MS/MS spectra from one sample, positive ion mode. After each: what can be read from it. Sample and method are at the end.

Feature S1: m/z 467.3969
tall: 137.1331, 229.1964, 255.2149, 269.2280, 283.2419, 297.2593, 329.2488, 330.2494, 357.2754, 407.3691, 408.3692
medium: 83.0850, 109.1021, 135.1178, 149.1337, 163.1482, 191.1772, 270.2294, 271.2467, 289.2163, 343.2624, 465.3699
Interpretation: Small ions: 149.1337 C11H17+, 137.1331 C10H17+, 135.1178 C10H15+, 109.1021 C8H13+, 83.0850 C6H11+. Eluted at 14.0 min.

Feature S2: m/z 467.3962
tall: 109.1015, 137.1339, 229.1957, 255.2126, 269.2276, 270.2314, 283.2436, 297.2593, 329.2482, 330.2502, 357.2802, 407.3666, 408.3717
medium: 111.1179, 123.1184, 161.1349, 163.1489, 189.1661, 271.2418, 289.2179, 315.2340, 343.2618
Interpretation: Small ions: 163.1489 C12H19+, 137.1339 C10H17+, 123.1184 C9H15+, 111.1179 C8H15+, 109.1015 C8H13+. Eluted at 13.9 min.

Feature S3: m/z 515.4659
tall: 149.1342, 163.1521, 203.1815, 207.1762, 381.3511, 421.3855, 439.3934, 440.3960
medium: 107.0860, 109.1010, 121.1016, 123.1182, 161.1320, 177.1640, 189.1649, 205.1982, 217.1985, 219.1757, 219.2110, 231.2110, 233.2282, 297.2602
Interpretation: Small ions: 123.1182 C9H15+, 121.1016 C9H13+, 107.0860 C8H11+. Eluted at 14.1 min.

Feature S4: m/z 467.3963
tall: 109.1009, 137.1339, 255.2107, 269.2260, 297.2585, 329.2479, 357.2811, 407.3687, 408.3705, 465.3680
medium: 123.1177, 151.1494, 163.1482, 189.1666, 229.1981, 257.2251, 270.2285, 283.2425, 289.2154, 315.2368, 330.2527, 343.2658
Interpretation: Small ions: 151.1494 C11H19+, 137.1339 C10H17+, 123.1177 C9H15+. Eluted at 13.9 min.

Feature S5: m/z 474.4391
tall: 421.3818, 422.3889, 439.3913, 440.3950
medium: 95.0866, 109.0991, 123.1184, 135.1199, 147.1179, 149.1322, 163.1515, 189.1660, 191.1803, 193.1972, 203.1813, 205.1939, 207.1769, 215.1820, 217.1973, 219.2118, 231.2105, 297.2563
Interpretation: Small ions: 123.1184 C9H15+, 95.0866 C7H11+. Eluted at 14.1 min.

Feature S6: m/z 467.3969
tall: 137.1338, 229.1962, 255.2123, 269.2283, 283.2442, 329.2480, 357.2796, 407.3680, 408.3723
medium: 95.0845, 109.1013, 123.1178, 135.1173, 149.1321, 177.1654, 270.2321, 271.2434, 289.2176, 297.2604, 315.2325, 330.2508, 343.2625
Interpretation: Small ions: 137.1338 C10H17+, 135.1173 C10H15+, 123.1178 C9H15+. Eluted at 14.0 min.

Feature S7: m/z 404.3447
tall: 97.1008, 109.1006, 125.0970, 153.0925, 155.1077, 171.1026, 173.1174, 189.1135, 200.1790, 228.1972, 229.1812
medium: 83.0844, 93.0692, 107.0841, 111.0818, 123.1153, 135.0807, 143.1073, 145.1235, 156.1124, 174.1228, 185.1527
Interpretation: Small ions: 111.0818 C7H11O+, 97.1008 C7H13+, 83.0844 C6H11+. Eluted at 13.8 min.

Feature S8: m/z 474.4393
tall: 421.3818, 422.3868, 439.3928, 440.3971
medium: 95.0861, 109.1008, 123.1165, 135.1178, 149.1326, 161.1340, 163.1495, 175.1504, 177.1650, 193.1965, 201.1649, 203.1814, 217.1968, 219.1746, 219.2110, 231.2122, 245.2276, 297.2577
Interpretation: Small ions: 163.1495 C12H19+, 135.1178 C10H15+, 95.0861 C7H11+. Eluted at 14.1 min.

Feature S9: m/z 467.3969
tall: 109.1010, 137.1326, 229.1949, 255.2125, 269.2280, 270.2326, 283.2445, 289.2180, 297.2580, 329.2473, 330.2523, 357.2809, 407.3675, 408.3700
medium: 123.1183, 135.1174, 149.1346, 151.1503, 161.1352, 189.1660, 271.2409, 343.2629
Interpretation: Small ions: 135.1174 C10H15+, 123.1183 C9H15+. Eluted at 14.0 min.

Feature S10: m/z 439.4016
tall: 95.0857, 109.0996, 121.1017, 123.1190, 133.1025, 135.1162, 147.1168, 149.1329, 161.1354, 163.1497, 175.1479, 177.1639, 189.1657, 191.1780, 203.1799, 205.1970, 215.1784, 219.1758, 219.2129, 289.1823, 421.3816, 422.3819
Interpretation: Small ions: 163.1497 C12H19+, 149.1329 C11H17+, 121.1017 C9H13+. Eluted at 14.1 min.

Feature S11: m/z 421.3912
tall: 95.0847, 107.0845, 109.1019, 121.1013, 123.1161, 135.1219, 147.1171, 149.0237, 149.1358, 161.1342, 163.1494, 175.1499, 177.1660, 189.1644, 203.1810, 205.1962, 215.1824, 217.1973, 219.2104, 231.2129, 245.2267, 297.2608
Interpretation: Small ions: 163.1494 C12H19+, 109.1019 C8H13+. Eluted at 14.1 min.

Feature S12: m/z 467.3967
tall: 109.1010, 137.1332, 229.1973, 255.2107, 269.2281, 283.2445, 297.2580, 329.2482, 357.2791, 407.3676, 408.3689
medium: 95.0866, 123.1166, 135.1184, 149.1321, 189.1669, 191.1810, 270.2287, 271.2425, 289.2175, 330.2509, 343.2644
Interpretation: Small ions: 137.1332 C10H17+, 135.1184 C10H15+, 95.0866 C7H11+. Eluted at 14.0 min.

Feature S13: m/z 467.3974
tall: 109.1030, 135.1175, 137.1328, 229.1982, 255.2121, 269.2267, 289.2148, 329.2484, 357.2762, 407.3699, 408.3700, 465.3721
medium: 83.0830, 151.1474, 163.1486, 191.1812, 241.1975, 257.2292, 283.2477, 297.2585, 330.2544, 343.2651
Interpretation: Small ions: 163.1486 C12H19+, 137.1328 C10H17+, 135.1175 C10H15+. Eluted at 13.9 min.

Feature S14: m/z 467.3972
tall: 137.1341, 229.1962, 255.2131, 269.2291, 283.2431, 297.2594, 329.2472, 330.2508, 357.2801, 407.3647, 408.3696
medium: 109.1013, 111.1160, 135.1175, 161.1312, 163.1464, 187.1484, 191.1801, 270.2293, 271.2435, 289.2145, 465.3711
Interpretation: Small ions: 137.1341 C10H17+, 135.1175 C10H15+, 111.1160 C8H15+. Eluted at 13.9 min.

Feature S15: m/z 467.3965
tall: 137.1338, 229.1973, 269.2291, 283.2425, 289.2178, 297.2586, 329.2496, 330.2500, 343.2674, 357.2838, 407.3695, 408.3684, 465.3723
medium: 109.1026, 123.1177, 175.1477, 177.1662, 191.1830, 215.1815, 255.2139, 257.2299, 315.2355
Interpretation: Small ions: 137.1338 C10H17+, 123.1177 C9H15+, 109.1026 C8H13+. Eluted at 14.0 min.

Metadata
Sample origin: Euphorbia amygdaloides
MS platform: Maxis II q-TOF
Preparation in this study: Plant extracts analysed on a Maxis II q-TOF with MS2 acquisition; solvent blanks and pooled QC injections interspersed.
Material: stem
Dataset: Various plant parts
Keywords: Euphorbia, LC-MS
